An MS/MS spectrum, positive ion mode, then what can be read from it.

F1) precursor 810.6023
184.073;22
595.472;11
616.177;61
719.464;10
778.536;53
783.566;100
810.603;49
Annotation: Best ion formula, uncertain: C46H85NO8P+. Much of the strong signal is not assigned to this ion. Observed at 5.7 min.

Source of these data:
Organism: Mus musculus
Study design: Agouti mouse dams were fed control, Mediterranean or western diets before and during pregnancy and lactation. Plasma lipidomics of offspring at about 10 months of age tests whether prenatal diet changes lipid composition and metabolic risk.
Treatment: control diet (maternal)
Material: plasma
Time: 10.5 months of age
Method: QTOF positive mode
Project: Metabolomics Workbench ST000779 - GNPS - Lipidomics pilot project for mice exposure to bisphenol A and high fat diets
